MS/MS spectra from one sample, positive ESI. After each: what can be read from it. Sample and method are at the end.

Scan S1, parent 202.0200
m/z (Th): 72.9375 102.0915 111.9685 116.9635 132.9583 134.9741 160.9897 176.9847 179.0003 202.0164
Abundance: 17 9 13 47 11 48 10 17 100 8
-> Reads as inorganic or metal-containing ion. (p = 0.80). Retention 2.7 min.

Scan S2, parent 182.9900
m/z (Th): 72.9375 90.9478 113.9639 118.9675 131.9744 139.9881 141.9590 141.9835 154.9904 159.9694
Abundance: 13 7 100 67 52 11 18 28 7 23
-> Reads as inorganic or metal-containing ion. (p = 0.80). Retention 2.7 min.

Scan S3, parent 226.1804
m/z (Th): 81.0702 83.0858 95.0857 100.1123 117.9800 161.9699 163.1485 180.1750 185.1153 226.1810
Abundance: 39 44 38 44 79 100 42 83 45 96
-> Best ion formula, uncertain: C13H24NO2+. (p = 0.81). Retention 2.7 min.
Ranked candidates for C13H25NO3 [M+H-H2O]+: 0.11 13-amino-13-oxotridecanoic acid, NC(=O)CCCCCCCCCCCC(=O)O (in silico); 0.89 something else
Assigned peaks: 81.0702 = C6H9+; 83.0858 = C6H11+; 95.0857 = C7H11+; 100.1123 = C6H14N+; 163.1485 = C12H19+; 180.1750 = C12H22N+; 226.1810 = C13H24NO2+ precursor

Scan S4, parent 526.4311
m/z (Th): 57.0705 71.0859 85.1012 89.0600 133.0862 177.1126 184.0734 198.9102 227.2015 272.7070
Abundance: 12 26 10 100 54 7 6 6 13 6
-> [M+NH4]+ of C27H56O8; a weak lead is CCCCCCCCCCCCCOCCOCCOCCOCCOCCOCCOCCO or something close to it. Class: Organooxygen compounds. (p = 0.68). Retention 2.7 min.
Ranked candidates for C27H56O8 [M+NH4]+: 0.68 CCCCCCCCCCCCCOCCOCCOCCOCCOCCOCCOCCO; 0.04 CC(C)CCCCCCCCCCOCCOCCOCCOCCOCCOCCOCCO; 0.28 something else
Assigned peaks: 57.0705 = C4H9+; 71.0859 = C5H11+; 85.1012 = C6H13+; 227.2015 = C14H27O2+

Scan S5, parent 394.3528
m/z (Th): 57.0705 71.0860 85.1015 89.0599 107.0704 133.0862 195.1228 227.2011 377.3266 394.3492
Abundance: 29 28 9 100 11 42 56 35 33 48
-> [M+NH4]+ of C21H44O5; a weak lead is 2-[2-[2-(2-tridecoxyethoxy)ethoxy]ethoxy]ethanol, CCCCCCCCCCCCCOCCOCCOCCOCCO or something close to it. Class: Organooxygen compounds. (p = 0.52). Retention 2.7 min.
Ranked candidates for C21H44O5 [M+NH4]+: 0.52 2-[2-[2-(2-tridecoxyethoxy)ethoxy]ethoxy]ethanol, CCCCCCCCCCCCCOCCOCCOCCOCCO; 0.48 something else
Assigned peaks: 57.0705 = C4H9+; 71.0860 = C5H11+; 85.1015 = C6H13+; 107.0704 = C4H11O3+; 195.1228 = C8H19O5+; 377.3266 = C21H45O5+; 394.3492 = C21H48NO5+ precursor

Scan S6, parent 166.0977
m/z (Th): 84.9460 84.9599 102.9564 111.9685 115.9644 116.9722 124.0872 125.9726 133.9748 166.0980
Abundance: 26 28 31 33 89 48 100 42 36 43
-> Best ion formula, uncertain: C8H12N3O+. This spectrum alone may not be enough to confirm it. Much of the strong signal is not assigned to this ion. Retention 2.7 min.

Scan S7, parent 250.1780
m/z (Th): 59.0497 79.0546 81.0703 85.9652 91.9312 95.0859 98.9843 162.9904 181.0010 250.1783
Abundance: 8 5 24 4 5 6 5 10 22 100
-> Composition C13H25NNaO2+; not identified further. Another ion of the same compound would help confirm this. Retention 2.7 min.

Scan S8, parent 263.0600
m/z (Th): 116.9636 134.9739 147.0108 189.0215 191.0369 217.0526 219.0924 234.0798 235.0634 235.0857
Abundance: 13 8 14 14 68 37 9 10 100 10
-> Probably not a sample metabolite as such: iron adduct ion, FeC9H19O5+. (p = 0.91). Retention 2.8 min.

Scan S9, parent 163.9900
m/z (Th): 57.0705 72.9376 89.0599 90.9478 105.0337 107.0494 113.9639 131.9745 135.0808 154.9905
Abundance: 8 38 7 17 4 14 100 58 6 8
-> Reads as inorganic or metal-containing ion. (p = 0.80). Retention 2.8 min.

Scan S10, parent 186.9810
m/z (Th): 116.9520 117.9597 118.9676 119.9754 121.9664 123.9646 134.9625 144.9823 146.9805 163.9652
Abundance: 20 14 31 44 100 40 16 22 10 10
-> Reads as inorganic or metal-containing ion. (p = 0.80). Retention 2.8 min.

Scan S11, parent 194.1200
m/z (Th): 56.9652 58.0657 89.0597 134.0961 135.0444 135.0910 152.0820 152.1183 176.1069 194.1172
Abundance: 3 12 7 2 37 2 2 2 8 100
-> Ion C11H16NO2+, likely [M+H]+ of C11H15NO2; structure open. (p = 0.86). Retention 2.9 min.
Assigned peaks: 58.0657 = C3H8N+; 134.0961 = C9H12N+; 135.0444 = C8H7O2+; 176.1069 = C11H14NO+; 194.1172 = C11H16NO2+ precursor

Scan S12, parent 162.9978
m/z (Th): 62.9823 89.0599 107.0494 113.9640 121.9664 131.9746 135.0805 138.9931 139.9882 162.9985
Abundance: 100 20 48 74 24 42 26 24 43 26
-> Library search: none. No confident formula. Retention 2.9 min.

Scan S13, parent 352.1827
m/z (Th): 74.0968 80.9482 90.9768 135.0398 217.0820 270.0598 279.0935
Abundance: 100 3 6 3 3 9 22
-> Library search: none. No confident formula. By mass alone: 74.0968 C4H12N+. Retention 2.9 min.

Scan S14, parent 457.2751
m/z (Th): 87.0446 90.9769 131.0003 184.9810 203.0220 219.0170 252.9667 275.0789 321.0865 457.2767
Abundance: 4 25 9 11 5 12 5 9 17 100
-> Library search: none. No confident formula. By mass alone: 87.0446 C4H7O2+. Retention 3.0 min.

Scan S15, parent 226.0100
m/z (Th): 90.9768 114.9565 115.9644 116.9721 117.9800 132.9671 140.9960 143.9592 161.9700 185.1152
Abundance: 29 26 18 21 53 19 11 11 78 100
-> Reads as inorganic or metal-containing ion. (p = 0.80). Retention 3.0 min.

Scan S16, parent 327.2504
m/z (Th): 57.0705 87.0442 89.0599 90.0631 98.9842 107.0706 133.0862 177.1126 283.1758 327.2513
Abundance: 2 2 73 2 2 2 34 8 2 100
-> Best ion formula, uncertain: C17H36NaO4+. (p = 0.57). Retention 3.0 min.

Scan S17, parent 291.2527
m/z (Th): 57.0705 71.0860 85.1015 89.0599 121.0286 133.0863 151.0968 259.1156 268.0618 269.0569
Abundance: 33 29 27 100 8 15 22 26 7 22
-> [M+H]+ of C16H34O4; a weak lead is 2-[2-(2-decoxyethoxy)ethoxy]ethanol, CCCCCCCCCCOCCOCCOCCO or something close to it. Class: Organooxygen compounds. (p = 0.51). Retention 3.0 min.
Ranked candidates for C16H34O4 [M+H]+: 0.32 2-[2-(2-decoxyethoxy)ethoxy]ethanol, CCCCCCCCCCOCCOCCOCCO; 0.04 2-[2-(2-decan-2-yloxyethoxy)ethoxy]ethanol, CCCCCCCCC(C)OCCOCCOCCO; 0.64 something else
Assigned peaks: 57.0705 = C4H9+; 71.0860 = C5H11+; 85.1015 = C6H13+; 151.0968 = C6H15O4+

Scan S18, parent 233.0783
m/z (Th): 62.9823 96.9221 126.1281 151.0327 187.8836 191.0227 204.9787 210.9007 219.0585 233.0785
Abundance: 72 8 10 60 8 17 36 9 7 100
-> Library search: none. No confident formula. Retention 3.0 min.

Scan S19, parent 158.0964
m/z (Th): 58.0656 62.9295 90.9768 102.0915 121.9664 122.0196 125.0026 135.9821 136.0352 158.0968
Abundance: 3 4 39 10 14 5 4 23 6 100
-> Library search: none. No confident formula. By mass alone: 58.0656 C3H8N+. Retention 3.2 min.

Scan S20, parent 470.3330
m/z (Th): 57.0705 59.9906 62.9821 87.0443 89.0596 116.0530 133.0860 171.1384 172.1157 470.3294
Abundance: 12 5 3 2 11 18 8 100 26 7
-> [M+NH4]+ of C22H44O9; a weak lead is CCCCCCCC(=O)OCCOCCOCCOCCOCCOCCOCCO or something close to it. Class: Fatty Acyls. (p = 0.51). Retention 3.3 min.
Ranked candidates for C22H44O9 [M+NH4]+: 0.40 CCCCCCCC(=O)OCCOCCOCCOCCOCCOCCOCCO; 0.60 something else
Assigned peaks: 57.0705 = C4H9+; 89.0596 = C4H9O2+; 133.0860 = C6H13O3+; 171.1384 = C10H19O2+; 470.3294 = C22H48NO9+ precursor

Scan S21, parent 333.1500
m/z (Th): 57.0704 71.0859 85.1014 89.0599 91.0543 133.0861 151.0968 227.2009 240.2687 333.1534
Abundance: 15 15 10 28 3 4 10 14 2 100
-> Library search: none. No confident formula. By mass alone: 91.0543 C7H7+, 89.0599 C4H9O2+, 85.1014 C6H13+, 71.0859 C5H11+, 57.0704 C4H9+. Possible markers: 89.0599 (polyethylene glycol unit). Retention 3.4 min.

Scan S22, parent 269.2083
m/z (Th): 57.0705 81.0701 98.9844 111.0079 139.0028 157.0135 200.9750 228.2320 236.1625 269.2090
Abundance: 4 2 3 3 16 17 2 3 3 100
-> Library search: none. No confident formula. By mass alone: 57.0705 C4H9+. Retention 3.5 min.

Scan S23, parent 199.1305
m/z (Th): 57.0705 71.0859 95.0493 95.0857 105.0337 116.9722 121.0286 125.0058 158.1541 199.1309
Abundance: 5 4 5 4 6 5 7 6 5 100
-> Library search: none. No confident formula. By mass alone: 71.0859 C5H11+, 57.0705 C4H9+. Retention 3.6 min.

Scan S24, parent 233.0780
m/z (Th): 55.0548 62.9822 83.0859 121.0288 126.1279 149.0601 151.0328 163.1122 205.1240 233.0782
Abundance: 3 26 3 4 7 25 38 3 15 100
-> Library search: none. No confident formula. By mass alone: 83.0859 C6H11+, 55.0548 C4H7+. Retention 3.6 min.

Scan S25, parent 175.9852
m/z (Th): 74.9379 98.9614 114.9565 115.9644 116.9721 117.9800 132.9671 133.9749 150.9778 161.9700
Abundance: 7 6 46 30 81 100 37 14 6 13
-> Reads as inorganic or metal-containing ion. (p = 0.80). Retention 3.7 min.

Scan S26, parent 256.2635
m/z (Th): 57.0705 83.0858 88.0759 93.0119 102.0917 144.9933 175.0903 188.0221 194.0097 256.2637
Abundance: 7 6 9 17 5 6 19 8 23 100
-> Best ion formula, uncertain: C16H34NO+. Retention 3.7 min.

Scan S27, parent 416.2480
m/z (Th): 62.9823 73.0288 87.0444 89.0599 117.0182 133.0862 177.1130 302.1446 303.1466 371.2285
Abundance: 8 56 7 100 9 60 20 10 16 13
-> Ion C17H38NO10+, likely [M+NH4]+ of C17H34O10; structure open. Class: Carboxylic acids and derivatives. (p = 0.87). Retention 3.7 min.
Ranked candidates for C17H34O10 [M+NH4]+: 0.21 O=COCCOCCOCCOCCOCCOCCOCCOCCO (in silico); 0.79 something else
Assigned peaks: 73.0288 = C3H5O2+; 87.0444 = C4H7O2+; 89.0599 = C4H9O2+; 117.0182 = C4H5O4+; 133.0862 = C6H13O3+; 177.1130 = C8H17O4+; 302.1446 = C10H24NO9+; 371.2285 = C16H35O9+

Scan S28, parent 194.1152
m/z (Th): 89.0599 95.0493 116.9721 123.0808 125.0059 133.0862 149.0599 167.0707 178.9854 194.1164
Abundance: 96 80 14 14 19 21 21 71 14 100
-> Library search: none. No confident formula. By mass alone: 89.0599 C4H9O2+. Possible markers: 89.0599 (polyethylene glycol unit). Retention 3.7 min.

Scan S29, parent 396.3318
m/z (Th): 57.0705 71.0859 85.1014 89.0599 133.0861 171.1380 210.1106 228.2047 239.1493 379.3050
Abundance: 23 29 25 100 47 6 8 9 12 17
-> [M+NH4]+ of C20H42O6; a weak lead is 2-[2-[2-[2-(2-decoxyethoxy)ethoxy]ethoxy]ethoxy]ethanol, CCCCCCCCCCOCCOCCOCCOCCOCCO or something close to it. Class: Organooxygen compounds. (p = 0.52). Retention 3.7 min.
Ranked candidates for C20H42O6 [M+NH4]+: 0.32 2-[2-[2-[2-(2-decoxyethoxy)ethoxy]ethoxy]ethoxy]ethanol, CCCCCCCCCCOCCOCCOCCOCCOCCO; 0.06 CCCCC(C)CCCCOCCOCCOCCOCCOCCO; 0.05 CCCCCCC(C)CCOCCOCCOCCOCCOCCO; 0.04 CC(C)CCCCCCCOCCOCCOCCOCCOCCO; 0.04 CCCCCC(C)CCCOCCOCCOCCOCCOCCO; 0.49 something else
Assigned peaks: 57.0705 = C4H9+; 71.0859 = C5H11+; 85.1014 = C6H13+; 89.0599 = C4H9O2+; 133.0861 = C6H13O3+; 171.1380 = C10H19O2+; 239.1493 = C10H23O6+; 379.3050 = C20H43O6+

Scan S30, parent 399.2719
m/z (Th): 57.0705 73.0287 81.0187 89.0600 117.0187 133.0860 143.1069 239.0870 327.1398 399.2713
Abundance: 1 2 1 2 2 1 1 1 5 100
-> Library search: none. No confident formula. By mass alone: 89.0600 C4H9O2+, 73.0287 C3H5O2+, 57.0705 C4H9+. Possible markers: 89.0600 (polyethylene glycol unit). Retention 3.7 min.

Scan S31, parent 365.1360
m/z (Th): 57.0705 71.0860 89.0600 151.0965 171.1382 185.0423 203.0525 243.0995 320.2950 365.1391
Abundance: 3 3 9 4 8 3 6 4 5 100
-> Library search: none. No confident formula. By mass alone: 89.0600 C4H9O2+, 71.0860 C5H11+, 57.0705 C4H9+. Possible markers: 89.0600 (polyethylene glycol unit). Retention 3.8 min.

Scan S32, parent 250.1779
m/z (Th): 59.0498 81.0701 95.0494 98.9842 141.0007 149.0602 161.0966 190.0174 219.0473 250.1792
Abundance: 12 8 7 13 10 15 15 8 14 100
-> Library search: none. No confident formula. By mass alone: 81.0701 C6H9+, 59.0498 C3H7O+. Retention 3.9 min.

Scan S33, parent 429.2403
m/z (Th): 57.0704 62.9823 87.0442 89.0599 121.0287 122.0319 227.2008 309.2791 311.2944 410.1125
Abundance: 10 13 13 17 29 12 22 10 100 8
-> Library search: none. No confident formula. By mass alone: 89.0599 C4H9O2+, 87.0442 C4H7O2+, 57.0704 C4H9+. Possible markers: 89.0599 (polyethylene glycol unit). Retention 3.9 min.

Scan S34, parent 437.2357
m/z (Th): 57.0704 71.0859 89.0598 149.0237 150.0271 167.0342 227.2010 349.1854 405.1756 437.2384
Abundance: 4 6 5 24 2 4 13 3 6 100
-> Likely Nonaethylene glycol, OCCOCCOCCOCCOCCOCCOCCOCCOCCO (C18H38O10, [M+Na]+). Class: Organooxygen compounds. Another ion of the same compound would help confirm this. (p = 0.81). Retention 4.0 min.
Assigned peaks: 57.0704 = C4H9+; 71.0859 = C5H11+; 89.0598 = C4H9O2+ from *CCOCCO; 149.0237 = C8H5O3+; 167.0342 = C8H7O4+; 227.2010 = C14H27O2+; 437.2384 = C18H38NaO10+ precursor

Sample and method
Mass spectrometer: Q Exactive
Method: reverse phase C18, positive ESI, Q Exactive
Run type: blank
Title: ABX 3D Mouse Plates 1-16
Repository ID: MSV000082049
